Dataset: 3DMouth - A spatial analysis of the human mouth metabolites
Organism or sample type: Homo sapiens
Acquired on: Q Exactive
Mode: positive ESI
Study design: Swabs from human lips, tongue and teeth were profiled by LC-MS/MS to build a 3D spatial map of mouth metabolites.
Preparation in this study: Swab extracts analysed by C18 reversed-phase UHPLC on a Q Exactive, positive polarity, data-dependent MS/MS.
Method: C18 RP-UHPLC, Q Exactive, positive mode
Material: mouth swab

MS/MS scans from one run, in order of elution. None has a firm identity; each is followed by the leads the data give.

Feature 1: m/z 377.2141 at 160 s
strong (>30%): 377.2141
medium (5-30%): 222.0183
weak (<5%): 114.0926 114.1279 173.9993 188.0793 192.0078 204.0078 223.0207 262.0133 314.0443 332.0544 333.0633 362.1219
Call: The ion is C16H34NaO8+. This ion alone may not settle the call.

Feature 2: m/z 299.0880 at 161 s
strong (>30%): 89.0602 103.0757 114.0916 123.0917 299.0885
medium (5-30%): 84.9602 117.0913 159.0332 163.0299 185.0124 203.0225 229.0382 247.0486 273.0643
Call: Tentative composition C12H20KO6+. This ion alone may not settle the call. Some main peaks are unassigned, so the spectrum may be mixed.

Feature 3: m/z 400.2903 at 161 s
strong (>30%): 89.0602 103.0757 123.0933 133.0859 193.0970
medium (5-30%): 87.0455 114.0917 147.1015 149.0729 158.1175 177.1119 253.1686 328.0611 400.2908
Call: Small ions: 123.0933 C7H11N2+, 89.0602 C4H9O2+, 87.0455 C4H7O2+. Often a marker: 89.0602 (polyethylene glycol unit); isomers are possible. No formula scored well. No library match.

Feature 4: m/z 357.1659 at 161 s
strong (>30%): 123.0917 [C7H11N2+] 149.0708 [C8H9N2O+]
medium (5-30%): 103.0756 [C5H11O2+] 124.0952 166.0973 [C8H12N3O+] 192.0765 [C9H10N3O2+] 271.1548 314.1606 [C16H20N5O2+ (HNCO lost)]
weak (<5%): 89.0601 106.0654 108.0683 150.0744 167.1176 315.1631
Call: Tentative composition C17H21N6O3+.

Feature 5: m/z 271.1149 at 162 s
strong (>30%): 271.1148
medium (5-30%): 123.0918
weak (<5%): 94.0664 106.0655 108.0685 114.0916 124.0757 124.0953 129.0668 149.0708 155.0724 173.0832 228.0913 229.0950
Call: The ion is C11H20NaO6+. This ion alone may not settle the call.

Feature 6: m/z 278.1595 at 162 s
strong (>30%): 155.0700 173.0806 [C8H13O4+] 261.1328 [C12H21O6+ (NH3 lost)]
medium (5-30%): 111.0442 [C6H7O2+] 156.0734 217.1067 [C10H17O5+ (C2H7NO lost)] 262.1361
weak (<5%): 83.0496 89.0601 [C4H9O2+] 127.0753 129.0546 174.0839 236.0801 263.1381
Call: Tentatively 1,4,7,10-tetraoxacyclohexadecane-11,16-dione, O=C1CCCCC(=O)OCCOCCOCCO1 (C12H20O6, [M+NH4]+).
Candidates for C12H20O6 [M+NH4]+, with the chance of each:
1,4,7,10-tetraoxacyclohexadecane-11,16-dione, O=C1CCCCC(=O)OCCOCCOCCO1 (0.61)
something else (0.39)

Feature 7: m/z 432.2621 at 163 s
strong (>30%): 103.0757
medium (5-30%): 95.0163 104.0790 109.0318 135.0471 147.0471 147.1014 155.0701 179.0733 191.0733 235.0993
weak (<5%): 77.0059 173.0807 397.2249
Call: No formula scored well. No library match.

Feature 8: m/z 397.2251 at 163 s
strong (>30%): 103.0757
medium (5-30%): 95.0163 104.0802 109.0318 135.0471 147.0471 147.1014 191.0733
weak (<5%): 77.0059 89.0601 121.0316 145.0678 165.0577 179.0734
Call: Candidate ion formulas, none certain: C18H37O7S+, score 0.10. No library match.

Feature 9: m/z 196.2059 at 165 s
strong (>30%): 196.2058 [C13H26N+ (precursor)]
medium (5-30%): 83.0860 [C6H11+ from *C1CCCCC1] 114.1279 [C7H16N+ from *N(C)C1CCCCC1]
weak (<5%): 112.1124 115.1313 152.1429 [C10H18N+ (C3H8 lost)]
Call: Likely N,N-Dicyclohexylmethylamine, CN(C1CCCCC1)C1CCCCC1 (C13H25N, [M+H]+). Class: Organonitrogen compounds.
Candidates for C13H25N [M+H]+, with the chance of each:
N,N-Dicyclohexylmethylamine, CN(C1CCCCC1)C1CCCCC1 (0.88)
N-hept-6-enylcyclohexanamine, C=CCCCCCNC1CCCCC1 (0.05)
something else (0.07)

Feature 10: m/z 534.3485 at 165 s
strong (>30%): 89.0602 [C4H9O2+] 103.0757 [C5H11O2+ from *CCOCCOC] 133.0859 [C6H13O3+] 147.1014 [C7H15O3+ from *CCOCCOCCOC]
medium (5-30%): 87.0445 [C4H7O2+] 104.0789 177.1119 [C8H17O4+] 517.3214 [C23H49O12+ (NH3 lost)]
weak (<5%): 90.0634 117.0911 [C6H13O2+] 131.0703 134.0892 148.1047 534.3494 [C23H52NO12+ (precursor)]
Call: Likely COCCOCCOCCOCCOCCOCCOCCOCCOCCOCCOCCO (C23H48O12, [M+NH4]+). Class: Organooxygen compounds.
Candidates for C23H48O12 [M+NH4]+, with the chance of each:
COCCOCCOCCOCCOCCOCCOCCOCCOCCOCCOCCO (0.77)
something else (0.23)

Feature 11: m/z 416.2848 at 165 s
strong (>30%): 103.0757 [C5H11O2+ from *CCOCCOC] 147.1015 [C7H15O3+ from *CCOCCOCCOC]
medium (5-30%): 89.0602 [C4H9O2+ from *COCCOC] 104.0790 416.2848 [C18H42NO9+ (precursor)]
weak (<5%): 117.0912 123.0918 133.0859 148.1048 149.0709 167.0812 177.1123 191.1274 399.2587
Call: Likely COCCOCCOCCOCCOCCOCCOCCOCCOC (C18H38O9, [M+NH4]+). Class: Organooxygen compounds.
Candidates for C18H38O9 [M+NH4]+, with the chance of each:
COCCOCCOCCOCCOCCOCCOCCOCCOC (0.79)
something else (0.21)

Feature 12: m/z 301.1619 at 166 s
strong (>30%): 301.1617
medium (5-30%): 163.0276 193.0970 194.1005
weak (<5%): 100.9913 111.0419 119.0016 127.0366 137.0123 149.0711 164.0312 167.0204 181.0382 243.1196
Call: The ion is C13H26NaO6+. This ion alone may not settle the call.

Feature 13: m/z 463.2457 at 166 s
strong (>30%): 123.0918 [C7H11N2+] 167.1178 [C9H15N2O+]
medium (5-30%): 122.0839 124.0953 149.0709 [C8H9N2O+] 149.1072 [C9H13N2+] 168.1213 175.0865 [C10H11N2O+] 193.0970 [C10H13N2O2+] 212.2007 271.1549 315.1813 [C17H23N4O2+] 341.1607 [C18H21N4O3+]
weak (<5%): 106.0654 [C7H8N+]
Call: Ion C25H31N6O3+, likely [M+H]+ of C25H30N6O3; structure open. Class: Benzene and substituted derivatives.

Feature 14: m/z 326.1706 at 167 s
strong (>30%): 149.0708 [C8H9N2O+] 151.0864 [C8H11N2O+] 192.0765 [C9H10N3O2+] 193.0632 [C9H9N2O3+] 210.0871 [C9H12N3O3+] 250.1182 [C12H16N3O3+ (C3H8O2 lost)]
medium (5-30%): 89.0601 [C4H9O2+] 114.0915 [C6H12NO+] 123.0918 [C7H11N2+] 133.0859 [C6H13O3+] 167.0814 [C8H11N2O2+] 175.0501 [C9H7N2O2+] 193.0817 207.1126 [C11H15N2O2+]
Call: Tentative composition C15H24N3O5+.

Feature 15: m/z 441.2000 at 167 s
strong (>30%): 103.0757 [C5H11O2+] 441.2004 [C23H26N6NaO2+ (precursor)]
medium (5-30%): 95.0163 147.0470 147.1013 163.0275 193.0969 300.0862 301.0887 319.1160 [C16H16N4NaO2+] 320.1192
weak (<5%): 191.0732 194.1004 293.1368 [C15H18N4NaO+]
Call: Ion C23H26N6NaO2+, likely [M+Na]+ of C23H26N6O2; structure open. Class: Benzene and substituted derivatives. This ion alone may not settle the call.

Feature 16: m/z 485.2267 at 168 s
strong (>30%): 485.2264 [C25H30N6NaO3+ (precursor)]
medium (5-30%): 319.1160 363.1422 [C18H20N4NaO3+]
weak (<5%): 114.0915 [C6H12NO+] 189.0994 293.1367 294.1392 320.1193 337.1627 [C17H22N4NaO2+] 338.1662 364.1453
Call: Ion C25H30N6NaO3+, likely [M+Na]+ of C25H30N6O3; structure open.

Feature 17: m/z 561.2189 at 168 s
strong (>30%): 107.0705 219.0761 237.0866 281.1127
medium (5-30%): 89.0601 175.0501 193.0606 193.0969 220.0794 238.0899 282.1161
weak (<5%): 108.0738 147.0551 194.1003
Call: Small ions: 107.0705 C4H11O3+, 89.0601 C4H9O2+. Often a marker: 89.0601 (polyethylene glycol unit); isomers are possible. No formula scored well. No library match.

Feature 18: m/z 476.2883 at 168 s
strong (>30%): 103.0757 [C5H11O2+] 147.0471 [C6H11O2S+] 147.1014 [C7H15O3+]
medium (5-30%): 95.0163 [C2H7O2S+] 104.0790 135.0471 [C5H11O2S+] 179.0733 [C7H15O3S+] 191.0732 [C8H15O3S+] 235.0993
weak (<5%): 77.0059 109.0317 121.0317 145.0679 165.0577
Call: Tentative composition C20H46NO9S+.

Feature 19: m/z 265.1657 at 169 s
strong (>30%): 103.0756 [C5H11O2+]
medium (5-30%): 75.1003 85.0653 [C5H9O+] 87.0445 [C4H7O2+] 89.0601 100.0760 [C5H10NO+] 129.0910 [C7H13O2+] 133.0859 147.1014 248.1389 [C13H18N3O2+ (NH3 lost)] 249.1692 265.1655 [C13H21N4O2+ (precursor)]
weak (<5%): 104.0789 173.1171
Call: Tentative composition C13H21N4O2+. A better scan would help confirm this.

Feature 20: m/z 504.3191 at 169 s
strong (>30%): 103.0757 [C5H11O2+] 147.0470 147.1014 [C7H15O3+]
medium (5-30%): 95.0163 104.0789 121.0316 135.0471 158.1174 [C8H16NO2+] 165.0576 179.0733 191.0731 235.0992 [C13H15O4+] 441.2506 [C23H37O8+ (C2H9NO lost)] 504.3191 [C25H46NO9+ (precursor)]
Call: Tentative composition C25H46NO9+. The call may need more than this one scan.

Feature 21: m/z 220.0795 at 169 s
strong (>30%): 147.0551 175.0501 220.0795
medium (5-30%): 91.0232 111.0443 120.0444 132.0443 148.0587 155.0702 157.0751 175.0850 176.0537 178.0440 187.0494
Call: The ion is C11H11N2O3+. The selected precursor is its M+1 isotope peak.

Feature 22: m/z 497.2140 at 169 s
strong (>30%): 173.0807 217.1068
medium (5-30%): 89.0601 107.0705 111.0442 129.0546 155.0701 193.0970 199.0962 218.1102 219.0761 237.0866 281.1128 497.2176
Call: Probably not a sample metabolite as such: magnesium adduct ion, MgC17H37N4O9S+. A better scan would help confirm this.

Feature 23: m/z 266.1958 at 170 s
strong (>30%): 103.0756 [C5H11O2+]
medium (5-30%): 85.0653 [C5H9O+] 87.0445 [C4H7O2+] 89.0601 [C4H9O2+] 104.0789 129.0910 [C7H13O2+] 133.0858 [C6H13O3+] 147.1014 [C7H15O3+] 193.0969 229.0380 249.1690 [C12H25O5+ (NH3 lost)]
weak (<5%): 75.1003 173.1170 203.0224
Call: Tentative composition C12H28NO5+.
Candidates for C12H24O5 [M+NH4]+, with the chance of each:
3-[2-[2-[2-(2-methoxyethoxy)ethoxy]ethoxy]ethoxy]prop-1-ene, C=CCOCCOCCOCCOCCOC (0.28)
something else (0.72)

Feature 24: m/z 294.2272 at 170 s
strong (>30%): 103.0757 [C5H11O2+] 294.2271 [C14H32NO5+ (precursor)]
medium (5-30%): 87.0445 [C4H7O2+] 111.0457 [C6H7O2+] 114.0930 133.0877 [C6H13O3+] 147.1037 [C7H15O3+] 149.0729 155.0703 158.1175 [C8H16NO2+] 163.0525 187.0968 188.1024 207.0796
Call: Tentative composition C14H32NO5+. A better scan would help confirm this.

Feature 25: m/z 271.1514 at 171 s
strong (>30%): 271.1512 [C12H24NaO5+ (precursor)]
medium (5-30%): 229.1044 [C9H18NaO5+ (C3H6 lost)]
weak (<5%): 123.0933 123.1184 [C9H15+] 230.1082
Call: Ion C12H24NaO5+, likely [M+Na]+ of C12H24O5; structure open. Class: Organooxygen compounds. This ion alone may not settle the call.

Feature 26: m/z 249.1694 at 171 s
strong (>30%): 87.0445 [C4H7O2+] 103.0757 [C5H11O2+]
medium (5-30%): 85.0653 [C5H9O+] 89.0602 [C4H9O2+] 100.1124 111.0443 [C6H7O2+] 115.0755 [C6H11O2+] 123.0918 129.0547 [C6H9O3+] 129.0910 [C7H13O2+] 149.0708 161.0807 [C7H13O4+ (C5H12O lost)] 167.0816 175.0500
Call: Ion C12H25O5+, likely [M+H]+ of C12H24O5; structure open.

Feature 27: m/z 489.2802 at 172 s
strong (>30%): 89.0602 [C4H9O2+] 103.0757 [C5H11O2+] 133.0859 [C6H13O3+] 147.1015 [C7H15O3+] 193.0970 [C10H13N2O2+]
medium (5-30%): 104.0790 149.0709 [C8H9N2O+] 177.1120 [C8H17O4+] 194.1005 341.2166 [C15H33O8+] 489.2811 [C23H41N2O9+ (precursor)]
weak (<5%): 87.0445 [C4H7O2+] 175.0861 [C10H11N2O+] 342.2195
Call: Ion C23H41N2O9+, likely [M+H]+ of C23H40N2O9; structure open.

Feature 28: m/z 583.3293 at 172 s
strong (>30%): 583.3295 [C25H52NaO13+ (precursor)]
medium (5-30%): 303.0945 [C9H19O11+]
weak (<5%): 301.0641 303.0633 304.0982 305.0582
Call: Tentatively COCCOCCOCCOCCOCCOCCOCCOCCOCCOCCOCCOCCO (C25H52O13, [M+Na]+). Class: Organooxygen compounds. This ion alone may not settle the call.

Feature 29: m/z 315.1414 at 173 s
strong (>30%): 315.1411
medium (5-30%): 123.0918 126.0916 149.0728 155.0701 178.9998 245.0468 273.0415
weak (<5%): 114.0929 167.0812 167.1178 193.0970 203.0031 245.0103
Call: No formula scored well. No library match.
